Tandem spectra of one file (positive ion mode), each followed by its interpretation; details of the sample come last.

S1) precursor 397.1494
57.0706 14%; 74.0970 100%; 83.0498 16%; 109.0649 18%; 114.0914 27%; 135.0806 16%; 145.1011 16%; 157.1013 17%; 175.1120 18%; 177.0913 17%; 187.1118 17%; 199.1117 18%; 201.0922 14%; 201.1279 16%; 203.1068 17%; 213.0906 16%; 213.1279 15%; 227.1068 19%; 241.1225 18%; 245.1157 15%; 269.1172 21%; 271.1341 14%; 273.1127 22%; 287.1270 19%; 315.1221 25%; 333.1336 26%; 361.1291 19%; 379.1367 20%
Likely formula C19H24O9 ([M+H]+, ion C19H25O9+). Estimated probability 0.89. Retention time: 4.4 min.
Peaks: m/z 361.1291 C19H21O7+ loss of 2 H2O | m/z 333.1336 C18H21O6+ loss of CH2O2 + H2O | m/z 273.1127 C16H17O4+ | m/z 271.1341 C17H19O3+ | m/z 269.1172 C17H17O3+ | m/z 241.1225 C16H17O2+ | m/z 227.1068 C15H15O2+ | m/z 213.1279 C15H17O+ | m/z 213.0906 C14H13O2+ | m/z 203.1068 C13H15O2+ | m/z 201.1279 C14H17O+ | m/z 201.0922 C13H13O2+ | m/z 199.1117 C14H15O+ | m/z 187.1118 C13H15O+ | m/z 177.0913 C11H13O2+ | m/z 175.1120 C12H15O+ | m/z 157.1013 C12H13+ | m/z 145.1011 C11H13+ | m/z 135.0806 C9H11O+ | m/z 109.0649 C7H9O+ | m/z 83.0498 C5H7O+ | m/z 57.0706 C4H9+

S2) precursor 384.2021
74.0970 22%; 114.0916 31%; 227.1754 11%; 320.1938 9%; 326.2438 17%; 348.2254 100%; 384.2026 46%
Best ion formula, uncertain: C19H30NO7+. This scan alone may not settle the call. Some main peaks are unassigned, so the spectrum may be mixed. Retention time: 4.4 min.

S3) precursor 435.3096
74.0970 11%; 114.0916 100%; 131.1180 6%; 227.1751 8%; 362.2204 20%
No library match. Formula: undetermined. By mass alone: 131.1180 C6H15N2O+, 114.0916 C6H12NO+, 74.0970 C4H12N+. Retention time: 4.4 min.

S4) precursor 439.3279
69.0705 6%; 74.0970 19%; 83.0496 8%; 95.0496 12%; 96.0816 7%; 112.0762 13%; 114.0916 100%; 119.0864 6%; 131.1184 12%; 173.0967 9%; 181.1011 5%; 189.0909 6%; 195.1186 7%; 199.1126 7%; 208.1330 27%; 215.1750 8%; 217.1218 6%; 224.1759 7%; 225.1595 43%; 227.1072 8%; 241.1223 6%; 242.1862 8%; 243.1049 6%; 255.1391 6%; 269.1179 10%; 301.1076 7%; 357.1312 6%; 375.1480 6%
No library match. Formula: undetermined. By mass alone: 131.1184 C6H15N2O+, 114.0916 C6H12NO+, 112.0762 C6H10NO+, 95.0496 C6H7O+, 83.0496 C5H7O+, 74.0970 C4H12N+, 69.0705 C5H9+. Retention time: 4.4 min.

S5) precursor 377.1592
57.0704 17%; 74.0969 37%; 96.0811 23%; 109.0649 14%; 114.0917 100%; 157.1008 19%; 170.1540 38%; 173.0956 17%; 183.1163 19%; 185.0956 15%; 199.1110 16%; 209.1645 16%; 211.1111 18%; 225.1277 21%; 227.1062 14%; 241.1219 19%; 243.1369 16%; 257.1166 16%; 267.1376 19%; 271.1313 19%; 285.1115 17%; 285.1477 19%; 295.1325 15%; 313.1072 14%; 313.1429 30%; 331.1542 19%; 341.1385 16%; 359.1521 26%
Best ion formula, uncertain: C20H25O7+. Another ion of the same compound would help confirm this. Retention time: 4.4 min.

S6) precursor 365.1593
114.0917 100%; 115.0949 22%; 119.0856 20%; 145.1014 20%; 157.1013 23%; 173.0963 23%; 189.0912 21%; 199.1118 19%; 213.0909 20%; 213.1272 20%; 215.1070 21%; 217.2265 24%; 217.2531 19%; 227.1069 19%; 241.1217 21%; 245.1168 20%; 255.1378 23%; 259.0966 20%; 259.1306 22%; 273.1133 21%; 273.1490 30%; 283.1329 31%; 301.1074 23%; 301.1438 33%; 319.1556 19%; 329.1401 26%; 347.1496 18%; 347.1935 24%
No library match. Formula: undetermined. Mass differences fit H2O to 347.1496, 2 H2O to 329.1401, CH2O2 to 319.1556, CH2O2 + H2O to 301.1438. By mass alone: 173.0963 C12H13O+, 157.1013 C12H13+, 145.1014 C11H13+, 119.0856 C9H11+, 114.0917 C6H12NO+. Retention time: 4.4 min.

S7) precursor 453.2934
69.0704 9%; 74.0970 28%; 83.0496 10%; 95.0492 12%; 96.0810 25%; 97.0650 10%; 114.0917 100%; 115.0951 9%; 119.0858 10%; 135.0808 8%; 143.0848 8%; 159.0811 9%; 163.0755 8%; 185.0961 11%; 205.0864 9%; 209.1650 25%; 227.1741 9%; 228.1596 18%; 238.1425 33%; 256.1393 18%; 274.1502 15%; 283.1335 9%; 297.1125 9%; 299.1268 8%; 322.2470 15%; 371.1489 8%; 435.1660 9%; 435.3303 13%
Best ion formula, uncertain: C22H42N2NaO6+. Another ion of the same compound would help confirm this. Estimated probability 0.53. Retention time: 4.4 min.
Peaks: m/z 238.1425 C11H21NNaO3+ | m/z 228.1596 C12H22NO3+ | m/z 227.1741 C10H24N2NaO2+ | m/z 209.1650 C12H21N2O+ | m/z 205.0864 C12H13O3+ | m/z 185.0961 C13H13O+ | m/z 163.0755 C10H11O2+ | m/z 159.0811 C11H11O+ | m/z 135.0808 C9H11O+ | m/z 119.0858 C9H11+ | m/z 114.0917 C6H12NO+ | m/z 97.0650 C6H9O+ | m/z 96.0810 C6H10N+ | m/z 95.0492 C6H7O+ | m/z 83.0496 C5H7O+ | m/z 74.0970 C4H12N+ | m/z 69.0704 C5H9+

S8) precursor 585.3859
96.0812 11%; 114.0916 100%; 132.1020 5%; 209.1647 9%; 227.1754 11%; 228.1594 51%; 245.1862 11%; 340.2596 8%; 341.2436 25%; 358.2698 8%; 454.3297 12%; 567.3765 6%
Likely formula C29H52N4O8 ([M+H]+, ion C29H53N4O8+). Estimated probability 0.88. Retention time: 4.4 min.
Peaks: m/z 567.3765 C29H51N4O7+ loss of H2O | m/z 454.3297 C24H44N3O5+ | m/z 341.2436 C18H33N2O4+ | m/z 340.2596 C18H34N3O3+ | m/z 245.1862 C12H25N2O3+ | m/z 228.1594 C12H22NO3+ | m/z 227.1754 C12H23N2O2+ | m/z 209.1647 C12H21N2O+ | m/z 132.1020 C6H14NO2+ | m/z 114.0916 C6H12NO+ | m/z 96.0812 C6H10N+

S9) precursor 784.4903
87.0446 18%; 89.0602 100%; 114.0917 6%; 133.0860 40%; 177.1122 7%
[M+NH4]+ of C34H70O18, probably HO-PEG17-OH, OCCOCCOCCOCCOCCOCCOCCOCCOCCOCCOCCOCCOCCOCCOCCOCCOCCO. Estimated probability 0.87. Retention time: 4.4 min.
Peaks: m/z 177.1122 C8H17O4+ (piece *CCOCCOCCOCCO) | m/z 133.0860 C6H13O3+ (piece *CCOCCOCCO) | m/z 89.0602 C4H9O2+ (piece *CCOCCO) | m/z 87.0446 C4H7O2+
Ranked candidates for C34H70O18 [M+NH4]+: HO-PEG17-OH, OCCOCCOCCOCCOCCOCCOCCOCCOCCOCCOCCOCCOCCOCCOCCOCCOCCO, p=0.87 | not listed, p=0.13

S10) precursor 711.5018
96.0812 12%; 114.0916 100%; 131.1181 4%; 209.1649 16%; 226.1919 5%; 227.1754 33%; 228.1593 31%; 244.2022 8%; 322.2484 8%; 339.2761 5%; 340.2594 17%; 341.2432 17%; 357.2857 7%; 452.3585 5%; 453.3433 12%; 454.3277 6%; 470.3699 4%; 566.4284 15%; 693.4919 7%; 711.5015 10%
Best ion formula, uncertain: C36H67N6O8+. Estimated probability 0.60. Retention time: 4.5 min.
Peaks: m/z 711.5015 C36H67N6O8+ precursor | m/z 693.4919 C36H65N6O7+ loss of H2O | m/z 566.4284 C30H56N5O5+ | m/z 453.3433 C23H49O8+ | m/z 452.3585 C23H50NO7+ | m/z 341.2432 C16H31N5O3+• | m/z 339.2761 C18H35N4O2+ | m/z 244.2022 C12H26N3O2+ | m/z 228.1593 C12H22NO3+ | m/z 227.1754 C12H23N2O2+ | m/z 226.1919 C12H24N3O+ | m/z 209.1649 C12H21N2O+ | m/z 131.1181 C6H15N2O+ | m/z 114.0916 C6H12NO+ | m/z 96.0812 C6H10N+
Ranked candidates for C36H66N6O8 [M+H]+: NC(=O)CCCCCNC(=O)CCCCCNC(=O)CCCCCNC(=O)CCCCCNC(=O)CCCCCNC(=O)CCCCC(=O)O (in silico), p=0.10 | not listed, p=0.90

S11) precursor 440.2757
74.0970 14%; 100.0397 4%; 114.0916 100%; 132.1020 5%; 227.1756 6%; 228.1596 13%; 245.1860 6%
Likely formula C11H17NO3 ([2M+NH4]+, ion C22H38N3O6+). Another ion of the same compound would help confirm this. Estimated probability 0.73. Retention time: 4.5 min.
Peaks: m/z 245.1860 C12H25N2O3+ | m/z 228.1596 C12H22NO3+ | m/z 227.1756 C12H23N2O2+ | m/z 132.1020 C6H14NO2+ | m/z 114.0916 C6H12NO+ | m/z 100.0397 C4H6NO2+ | m/z 74.0970 C4H12N+

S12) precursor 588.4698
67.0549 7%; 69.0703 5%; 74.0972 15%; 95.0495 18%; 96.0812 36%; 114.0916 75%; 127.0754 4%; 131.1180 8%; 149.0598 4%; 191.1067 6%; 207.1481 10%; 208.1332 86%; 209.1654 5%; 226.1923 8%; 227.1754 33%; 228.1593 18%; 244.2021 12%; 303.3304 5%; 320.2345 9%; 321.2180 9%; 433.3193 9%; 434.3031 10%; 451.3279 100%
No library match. Formula: undetermined. By mass alone: 131.1180 C6H15N2O+, 114.0916 C6H12NO+, 96.0812 C6H10N+, 95.0495 C6H7O+, 69.0703 C5H9+, 67.0549 C5H7+. Retention time: 4.5 min.

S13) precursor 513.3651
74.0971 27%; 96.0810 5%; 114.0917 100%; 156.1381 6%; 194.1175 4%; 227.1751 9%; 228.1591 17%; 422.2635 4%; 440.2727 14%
Likely formula C26H48N4O6 ([M+H]+, ion C26H49N4O6+). Estimated probability 0.73. Retention time: 4.5 min.
Peaks: m/z 228.1591 C12H22NO3+ | m/z 227.1751 C12H23N2O2+ | m/z 194.1175 C11H16NO2+ | m/z 156.1381 C9H18NO+ | m/z 114.0917 C6H12NO+ | m/z 96.0810 C6H10N+ | m/z 74.0971 C4H12N+
Ranked candidates for C26H48N4O6 [M+H]+: CCCCNC(=O)CCC(=O)NCCCCCC(=O)NCCCCCC(=O)NCCCCCC(=O)O (in silico), p=0.07 | CC(=O)NCCCCCC(=O)NCCCCCC(=O)NCCCCCC(=O)NCCCCCC(=O)O, p=0.05 | not listed, p=0.88

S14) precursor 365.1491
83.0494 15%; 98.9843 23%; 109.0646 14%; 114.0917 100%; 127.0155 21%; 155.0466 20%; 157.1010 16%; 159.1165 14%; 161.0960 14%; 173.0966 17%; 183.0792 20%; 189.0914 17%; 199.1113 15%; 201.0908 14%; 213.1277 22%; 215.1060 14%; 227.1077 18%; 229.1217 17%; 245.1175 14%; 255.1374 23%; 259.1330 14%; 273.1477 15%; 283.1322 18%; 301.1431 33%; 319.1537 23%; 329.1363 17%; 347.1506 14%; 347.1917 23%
Composition C12H31O8P2+; not identified further. Retention time: 4.5 min.

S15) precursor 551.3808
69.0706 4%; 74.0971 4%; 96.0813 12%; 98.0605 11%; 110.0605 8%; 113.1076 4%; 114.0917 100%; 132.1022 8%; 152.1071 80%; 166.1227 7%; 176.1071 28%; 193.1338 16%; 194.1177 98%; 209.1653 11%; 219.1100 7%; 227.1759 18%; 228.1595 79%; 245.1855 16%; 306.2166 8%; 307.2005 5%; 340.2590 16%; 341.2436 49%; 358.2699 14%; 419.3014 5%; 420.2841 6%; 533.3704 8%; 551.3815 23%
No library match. Formula candidates: C29H51N4O6+ (score 0.13, explains 88%). By mass alone: 166.1227 C10H16NO+, 152.1071 C9H14NO+, 132.1022 C6H14NO2+, 114.0917 C6H12NO+, 110.0605 C6H8NO+, 98.0605 C5H8NO+, 96.0813 C6H10N+. Retention time: 4.5 min.

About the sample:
Source given for the study: environmental samples
Mass spectrometer: Q Exactive
This injection: material: seawater dissolved organic matter (PPL extract); setting: shipboard incubation experiment; method: LC-MS/MS positive mode, Q Exactive
Study: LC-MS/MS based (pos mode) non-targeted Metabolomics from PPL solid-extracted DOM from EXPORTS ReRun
Tags: dom, EXPORTS, Marine Metabolomics
